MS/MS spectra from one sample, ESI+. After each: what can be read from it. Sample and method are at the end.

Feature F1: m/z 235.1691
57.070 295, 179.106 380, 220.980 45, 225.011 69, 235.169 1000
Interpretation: Likely formula C15H22O2 ([M+H]+, ion C15H23O2+). Confidence 0.87. Retention time: 4.1 min.
Peak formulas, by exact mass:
235.169 = C15H23O2+ precursor
179.106 = C11H15O2+ (C4H8 lost)
57.070 = C4H9+ (C11H14O2 lost)
Ranked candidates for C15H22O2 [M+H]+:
3,5-Ditert-butyl-4-hydroxybenzaldehyde, CC(C)(C)c1cc(C=O)cc(C(C)(C)C)c1O, p=0.36
3,5-Di-tert-butylsalicylaldehyde, CC(C)(C)c1cc(C=O)c(O)c(C(C)(C)C)c1, p=0.05
1-(4-butoxyphenyl)pentan-1-one, CCCCOc1ccc(C(=O)CCCC)cc1, p=0.04
other, p=0.55

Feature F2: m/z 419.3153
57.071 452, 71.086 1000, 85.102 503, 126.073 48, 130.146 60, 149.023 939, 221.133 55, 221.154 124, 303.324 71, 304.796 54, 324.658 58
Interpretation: Likely formula C26H42O4 ([M+H]+, ion C26H43O4+). Class: Benzene and substituted derivatives. Confidence 0.97. Retention time: 4.2 min.
Peak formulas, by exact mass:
221.154 = C14H21O2+ (C12H22O2 lost)
221.133 = C17H17+ (C9H26O4 lost)
149.023 = C8H5O3+
85.102 = C6H13+
71.086 = C5H11+
57.071 = C4H9+
Ranked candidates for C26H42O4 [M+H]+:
Diisononyl phthalate, CC(C)CCCCCCOC(=O)c1ccccc1C(=O)OCCCCCCC(C)C, p=0.30
Bis(3,5,5-trimethylhexyl) phthalate, CC(CCOC(=O)c1ccccc1C(=O)OCCC(C)CC(C)(C)C)CC(C)(C)C, p=0.05
bis(2,4-dimethylheptyl) benzene-1,2-dicarboxylate, CCCC(C)CC(C)COC(=O)c1ccccc1C(=O)OCC(C)CC(C)CCC, p=0.03
other, p=0.62

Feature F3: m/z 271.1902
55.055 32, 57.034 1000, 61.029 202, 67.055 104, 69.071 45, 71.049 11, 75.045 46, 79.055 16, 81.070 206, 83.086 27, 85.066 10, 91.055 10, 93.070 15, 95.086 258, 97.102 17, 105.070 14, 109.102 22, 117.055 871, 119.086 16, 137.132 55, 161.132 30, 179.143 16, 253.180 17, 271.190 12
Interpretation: Likely formula C15H26O4 ([M+H]+, ion C15H27O4+). Confidence 0.87. Retention time: 4.1 min.
Peak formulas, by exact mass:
271.190 = C15H27O4+ precursor
137.132 = C10H17+ (C5H10O4 lost)
117.055 = C5H9O3+ (C10H18O lost)
95.086 = C7H11+ (C8H16O4 lost)
81.070 = C6H9+ (C9H18O4 lost)
75.045 = C3H7O2+ (C12H20O2 lost)
69.071 = C5H9+
67.055 = C5H7+
61.029 = C2H5O2+
57.034 = C3H5O+

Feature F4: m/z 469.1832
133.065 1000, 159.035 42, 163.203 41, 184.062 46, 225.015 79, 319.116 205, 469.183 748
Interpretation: Tentative composition C24H30NaO8+. Confidence 0.83. Retention time: 4.1 min.
Peak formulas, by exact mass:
469.183 = C24H30NaO8+ precursor
319.116 = C15H20NaO6+ (C9H10O2 lost)
133.065 = C9H9O+

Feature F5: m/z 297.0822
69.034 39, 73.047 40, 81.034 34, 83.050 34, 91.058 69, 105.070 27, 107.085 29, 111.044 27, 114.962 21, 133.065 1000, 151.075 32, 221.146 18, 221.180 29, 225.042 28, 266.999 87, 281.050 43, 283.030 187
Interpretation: Reads as metal adduct ion. Confidence 0.52. Retention time: 4.0 min.

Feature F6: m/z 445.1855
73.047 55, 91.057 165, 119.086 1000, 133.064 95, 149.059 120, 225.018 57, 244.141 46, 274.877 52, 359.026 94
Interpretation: Tentative composition C24H29O8+. Confidence 0.50. Retention time: 4.0 min.
Peak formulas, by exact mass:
149.059 = C9H9O2+
133.064 = C9H9O+
119.086 = C9H11+

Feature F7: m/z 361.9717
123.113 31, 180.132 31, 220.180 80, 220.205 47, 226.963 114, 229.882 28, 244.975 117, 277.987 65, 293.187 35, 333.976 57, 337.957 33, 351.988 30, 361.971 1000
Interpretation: Reads as inorganic or metal-containing ion. Confidence 0.80. Retention time: 4.0 min.

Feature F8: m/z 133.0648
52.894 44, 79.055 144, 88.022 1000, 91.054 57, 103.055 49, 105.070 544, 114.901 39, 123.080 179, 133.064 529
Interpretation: The ion is C9H9O+. Retention time: 4.2 min.

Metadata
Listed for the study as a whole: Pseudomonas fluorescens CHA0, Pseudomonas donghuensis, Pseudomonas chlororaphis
MS platform: Q Exactive HF
Preparation in this study: Dichloromethane extraction of bacterial cultures; Q Exactive HF LC-MS/MS.
Extract: dichloromethane
Data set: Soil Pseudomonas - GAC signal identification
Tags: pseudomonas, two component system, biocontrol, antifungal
